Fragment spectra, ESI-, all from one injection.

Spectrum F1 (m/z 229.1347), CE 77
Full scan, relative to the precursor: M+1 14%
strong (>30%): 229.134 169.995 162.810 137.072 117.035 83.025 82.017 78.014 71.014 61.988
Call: Fragments: 137.072 C7H9N2O-, 117.035 C8H5O-, 83.025 C3H3N2O-. Best ion formula, uncertain: C14H17N2O-. tR 5.5 min.

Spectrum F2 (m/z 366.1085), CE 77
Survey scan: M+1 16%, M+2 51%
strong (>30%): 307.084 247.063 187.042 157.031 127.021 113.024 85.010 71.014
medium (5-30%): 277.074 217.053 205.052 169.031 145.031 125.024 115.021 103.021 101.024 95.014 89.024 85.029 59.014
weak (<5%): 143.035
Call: Fragments with one fitting formula: 125.024 C6H5O3-, 113.024 C5H5O3-, 85.029 C4H5O2-, 71.014 C3H3O2-, 59.014 C2H3O2-. Possible markers: 113.024 (hexuronic acid or hexose fragment). No formula scored well. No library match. tR 5.6 min.

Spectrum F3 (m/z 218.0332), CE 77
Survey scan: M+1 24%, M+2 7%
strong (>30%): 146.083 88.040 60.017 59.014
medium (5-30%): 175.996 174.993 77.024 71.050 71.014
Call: Fragments with one fitting formula: 88.040 C3H6NO2-, 77.024 C2H5O3-, 71.050 C4H7O-, 71.014 C3H3O2-, 59.014 C2H3O2-. No formula scored well. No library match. tR 5.6 min.

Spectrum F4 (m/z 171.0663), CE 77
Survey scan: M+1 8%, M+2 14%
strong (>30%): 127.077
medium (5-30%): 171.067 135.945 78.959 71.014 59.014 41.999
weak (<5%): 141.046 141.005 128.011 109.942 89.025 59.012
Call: Mass differences fit CO2 to 127.077. Likely formula C8H12O4 ([M-H]-, ion C8H11O4-). This scan alone may not settle the call. Estimated probability 0.86. tR 5.8 min.

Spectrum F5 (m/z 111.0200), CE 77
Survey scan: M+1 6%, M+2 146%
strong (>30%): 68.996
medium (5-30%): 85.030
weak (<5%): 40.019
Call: Likely formula C4H4N2O2 ([M-H]-, ion C4H3N2O2-). Much of the strong signal is not assigned to this ion. tR 5.9 min.

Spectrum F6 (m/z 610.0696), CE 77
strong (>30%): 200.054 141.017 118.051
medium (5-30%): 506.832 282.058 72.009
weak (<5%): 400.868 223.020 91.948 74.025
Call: Fragments with one fitting formula: 118.051 C4H8NO3-, 72.009 C2H2NO2-. No formula scored well. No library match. tR 6.5 min.

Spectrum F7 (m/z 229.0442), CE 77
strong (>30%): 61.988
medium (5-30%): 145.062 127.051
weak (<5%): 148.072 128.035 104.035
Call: Fragments with one fitting formula: 145.062 C5H9N2O3-, 127.051 C5H7N2O2-. No formula scored well. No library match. The spectrum may be mixed. tR 6.9 min.

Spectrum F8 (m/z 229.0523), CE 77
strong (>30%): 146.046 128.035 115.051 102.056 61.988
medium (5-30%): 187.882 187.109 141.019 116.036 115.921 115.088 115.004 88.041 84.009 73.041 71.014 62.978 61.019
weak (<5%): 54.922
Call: Fragments with one fitting formula: 141.019 C6H5O4-, 71.014 C3H3O2-. No formula scored well. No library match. tR 7.2 min.

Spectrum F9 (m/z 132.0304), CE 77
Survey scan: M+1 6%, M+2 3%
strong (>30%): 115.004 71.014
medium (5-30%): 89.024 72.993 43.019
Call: Mass differences fit NH3 to 115.004. Composition C4H6NO4-; not identified further. This scan alone may not settle the call. Estimated probability 0.98. tR 7.3 min.

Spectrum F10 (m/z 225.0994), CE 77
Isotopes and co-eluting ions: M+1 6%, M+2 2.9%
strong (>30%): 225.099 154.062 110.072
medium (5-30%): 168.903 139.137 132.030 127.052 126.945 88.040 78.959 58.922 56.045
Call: Main product ions: 154.062 C6H8N3O2-, 127.052 C5H7N2O2-, 110.072 C5H8N3-, 88.040 C3H6NO2-. Tentatively Carnosine, NCCC(=O)NC(Cc1cnc[nH]1)C(=O)O or a related isomer (C9H14N4O3, [M-H]-). Estimated probability 0.65. tR 7.6 min.
Candidates for C9H14N4O3 [M-H]-, with the chance of each: Carnosine, NCCC(=O)NC(Cc1cnc[nH]1)C(=O)O: 0.49 | Alanylhistidine, CC(N)C(=O)NC(Cc1cnc[nH]1)C(=O)O: 0.05 | not listed: 0.46

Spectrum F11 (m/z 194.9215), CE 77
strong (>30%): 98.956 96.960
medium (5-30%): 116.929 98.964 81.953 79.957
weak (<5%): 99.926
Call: Reads as inorganic or metal-containing ion. Estimated probability 0.80. The spectrum may be mixed. tR 7.6 min.

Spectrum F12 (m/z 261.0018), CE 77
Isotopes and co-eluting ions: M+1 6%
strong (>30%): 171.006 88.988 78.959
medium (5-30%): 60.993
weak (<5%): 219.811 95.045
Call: Main product ions: 171.006 C3H8O6P-, 88.988 C2HO4-, 78.959 O3P-. Best ion formula, uncertain: C5H10O10P-. Estimated probability 0.53. tR 7.7 min.

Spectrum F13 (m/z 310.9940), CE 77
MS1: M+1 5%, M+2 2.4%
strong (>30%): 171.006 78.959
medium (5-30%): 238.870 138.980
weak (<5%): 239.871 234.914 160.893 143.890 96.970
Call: Candidate ion formulas, none certain: C5H13O11P2-, score 0.89. If right, neutral C5H14O11P2, [M-H]-. If C5H13O11P2-: fragment formulas: 171.006 C3H8O6P-, 138.980 C2H4O5P-, 96.970 H2O4P-, 78.959 O3P-. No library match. tR 7.7 min.

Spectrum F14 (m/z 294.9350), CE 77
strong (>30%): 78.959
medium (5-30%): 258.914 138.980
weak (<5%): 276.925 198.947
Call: Reads as inorganic or metal-containing ion. Estimated probability 0.80. tR 7.8 min.

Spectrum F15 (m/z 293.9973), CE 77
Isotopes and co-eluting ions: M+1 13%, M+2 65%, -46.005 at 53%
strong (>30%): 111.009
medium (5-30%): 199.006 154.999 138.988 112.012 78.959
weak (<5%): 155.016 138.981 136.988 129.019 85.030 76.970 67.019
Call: Candidate ion formulas, none certain: C7H14Cl2NO5S-, score 0.12. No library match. tR 8.1 min.

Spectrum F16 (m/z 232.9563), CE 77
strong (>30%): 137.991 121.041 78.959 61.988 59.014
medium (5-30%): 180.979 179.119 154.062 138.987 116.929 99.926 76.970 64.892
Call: No formula scored well. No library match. tR 8.3 min.

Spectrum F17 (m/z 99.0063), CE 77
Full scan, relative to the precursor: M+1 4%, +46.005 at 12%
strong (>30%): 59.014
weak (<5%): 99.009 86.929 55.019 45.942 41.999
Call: Likely formula C4H4O3 ([M-H]-, ion C4H3O3-). Estimated probability 0.84. tR 8.7 min.

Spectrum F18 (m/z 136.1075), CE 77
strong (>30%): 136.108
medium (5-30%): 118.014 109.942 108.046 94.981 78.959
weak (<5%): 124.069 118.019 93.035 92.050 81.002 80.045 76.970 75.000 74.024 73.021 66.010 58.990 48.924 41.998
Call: No formula scored well. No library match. tR 8.7 min.

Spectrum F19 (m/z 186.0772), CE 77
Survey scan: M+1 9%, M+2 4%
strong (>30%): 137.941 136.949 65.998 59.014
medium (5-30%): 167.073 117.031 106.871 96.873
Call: Fragment formulas: 65.998 C3NO-, 59.014 C2H3O2-. Best ion formula, uncertain: C8H12NO4-. Much of the strong signal is not assigned to this ion. tR 10.5 min.

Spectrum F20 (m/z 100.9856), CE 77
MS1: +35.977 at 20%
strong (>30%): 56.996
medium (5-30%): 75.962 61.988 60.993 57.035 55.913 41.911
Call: Mass differences fit CO2 to 56.996. No formula scored well. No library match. tR 11.2 min.

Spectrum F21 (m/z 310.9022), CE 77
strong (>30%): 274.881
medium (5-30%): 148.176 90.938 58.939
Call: Reads as inorganic or metal-containing ion. Estimated probability 0.65. tR 12.0 min.

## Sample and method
Species: Mus musculus
Instrument: Thermo orbitrap exploris 240
Genotype: control (empty vector)
Treatment: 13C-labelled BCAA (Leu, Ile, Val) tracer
Time: 6 h
Material: differentiated brown adipocytes
Sample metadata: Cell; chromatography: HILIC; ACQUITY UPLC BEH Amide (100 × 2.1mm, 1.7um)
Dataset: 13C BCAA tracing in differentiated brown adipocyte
